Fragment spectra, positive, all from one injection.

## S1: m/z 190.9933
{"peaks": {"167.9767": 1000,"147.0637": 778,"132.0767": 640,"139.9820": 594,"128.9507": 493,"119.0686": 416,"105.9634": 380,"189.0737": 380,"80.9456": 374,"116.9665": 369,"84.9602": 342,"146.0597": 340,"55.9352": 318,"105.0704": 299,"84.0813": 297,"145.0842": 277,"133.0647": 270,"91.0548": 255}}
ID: Reads as inorganic or metal-containing ion. A better scan would help confirm this. It comes off at 0.8 min.

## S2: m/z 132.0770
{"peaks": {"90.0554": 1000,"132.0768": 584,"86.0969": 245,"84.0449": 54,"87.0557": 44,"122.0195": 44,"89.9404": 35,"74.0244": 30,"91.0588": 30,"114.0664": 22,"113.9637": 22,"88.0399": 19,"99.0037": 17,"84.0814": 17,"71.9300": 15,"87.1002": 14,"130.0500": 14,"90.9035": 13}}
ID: [M+H]+ of C4H9N3O2, probably Creatine, CN(CC(=O)O)C(=N)N. Likely class: Carboxylic acids and derivatives. It comes off at 0.8 min.
Possible structures for C4H9N3O2 [M+H]+ (probability): 0.87 Creatine, CN(CC(=O)O)C(=N)N | 0.13 not listed
Annotated peaks: 87.0557: C3H7N2O+ | 90.0554: C3H8NO2+ | 132.0768: C4H10N3O2+ precursor

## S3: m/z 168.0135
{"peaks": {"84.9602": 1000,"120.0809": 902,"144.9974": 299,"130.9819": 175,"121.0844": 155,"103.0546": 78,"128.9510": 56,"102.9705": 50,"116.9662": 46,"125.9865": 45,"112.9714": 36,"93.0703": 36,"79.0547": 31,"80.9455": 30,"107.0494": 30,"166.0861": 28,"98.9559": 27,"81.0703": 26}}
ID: Not annotated. It comes off at 0.7 min.

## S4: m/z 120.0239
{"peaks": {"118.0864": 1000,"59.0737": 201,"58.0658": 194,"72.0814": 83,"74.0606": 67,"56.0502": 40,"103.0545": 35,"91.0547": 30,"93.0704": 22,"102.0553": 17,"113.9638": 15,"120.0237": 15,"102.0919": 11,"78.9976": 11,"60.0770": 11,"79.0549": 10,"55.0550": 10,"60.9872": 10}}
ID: Unassigned. It comes off at 0.8 min.

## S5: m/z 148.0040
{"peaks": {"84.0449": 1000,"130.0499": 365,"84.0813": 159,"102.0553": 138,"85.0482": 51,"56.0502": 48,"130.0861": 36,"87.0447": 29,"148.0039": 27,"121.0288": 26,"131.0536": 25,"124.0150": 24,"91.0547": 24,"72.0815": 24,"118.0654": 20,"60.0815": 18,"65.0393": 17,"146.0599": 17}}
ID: Ion formula probably C2H7NNaO3S+. This spectrum alone may not be enough to confirm it. Some main peaks are unassigned, so the spectrum may be mixed. It comes off at 0.7 min.

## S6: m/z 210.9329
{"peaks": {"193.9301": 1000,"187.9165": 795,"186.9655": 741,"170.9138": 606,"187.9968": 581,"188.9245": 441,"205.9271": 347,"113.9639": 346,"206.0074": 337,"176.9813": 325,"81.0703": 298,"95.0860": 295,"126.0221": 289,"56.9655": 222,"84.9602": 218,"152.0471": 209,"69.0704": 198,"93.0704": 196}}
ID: No annotation. It comes off at 0.8 min.

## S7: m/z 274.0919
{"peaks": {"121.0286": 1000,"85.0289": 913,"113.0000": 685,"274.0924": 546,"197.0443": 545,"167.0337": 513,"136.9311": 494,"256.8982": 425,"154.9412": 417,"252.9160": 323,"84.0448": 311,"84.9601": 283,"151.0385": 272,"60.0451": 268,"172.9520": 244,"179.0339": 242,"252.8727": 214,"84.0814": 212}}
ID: [M+H-H2O]+ of C11H17NO8; a weak lead is 5-N-Acetyl-2-deoxy-2,3-didehydro-neuraminic acid, CC(=O)NC1C(O)C=C(C(=O)O)OC1C(O)C(O)CO or something close to it. It comes off at 0.8 min.
Possible structures (probability): 0.39 5-N-Acetyl-2-deoxy-2,3-didehydro-neuraminic acid, CC(=O)NC1C(O)C=C(C(=O)O)OC1C(O)C(O)CO as [M+H-H2O]+ | 0.19 N-acetylneuraminate, CC(=O)NC1C(O)CC(O)(C(=O)O)OC1C(O)C(O)CO as [M+H-2H2O]+ | 0.04 N-acetyl-2,7-anhydro-alpha-neuraminic acid, CC(=O)NC1C(O)CC2(C(=O)O)OC(C(O)CO)C1O2 as [M+H-H2O]+ | 0.04 CC(=O)NC1C2CC(O)(OC1C(O)C(O)CO)C(=O)O2 as [M+H-H2O]+ | 0.03 CC(=O)NC1C=C(C(=O)O)OC(C(O)C(O)CO)C1O as [M+H-H2O]+ | 0.31 not listed
Annotated peaks: 60.0451: C2H6NO+ | 84.0448: C4H6NO+ | 84.0814: C5H10N+ | 85.0289: C4H5O2+ | 121.0286: C7H5O2+ | 151.0385: C8H7O3+ | 167.0337: C8H7O4+ | 179.0339: C9H7O4+ | 197.0443: C9H9O5+ | 274.0924: C11H16NO7+ precursor

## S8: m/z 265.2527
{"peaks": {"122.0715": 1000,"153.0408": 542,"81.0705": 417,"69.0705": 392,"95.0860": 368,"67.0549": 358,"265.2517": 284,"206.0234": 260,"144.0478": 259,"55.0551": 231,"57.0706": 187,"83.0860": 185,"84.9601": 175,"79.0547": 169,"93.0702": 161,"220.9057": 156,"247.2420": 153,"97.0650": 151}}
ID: Ion formula C18H33O+; adduct and structure open. It comes off at 0.8 min.
Annotated peaks: 55.0551: C4H7+ | 57.0706: C4H9+ | 67.0549: C5H7+ | 69.0705: C5H9+ | 79.0547: C6H7+ | 81.0705: C6H9+ | 83.0860: C6H11+ | 93.0702: C7H9+ | 95.0860: C7H11+ | 97.0650: C6H9O+ | 247.2420: C18H31+ | 265.2517: C18H33O+ precursor

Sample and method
Organism: Mus musculus
Instrument: Q Exactive
Material: heart slices
Method: C8 column, positive mode, Q Exactive
Extract: methanol-water (1:1)
Latitude and longitude as deposited: 35.19 N, 97.44 W
Dataset: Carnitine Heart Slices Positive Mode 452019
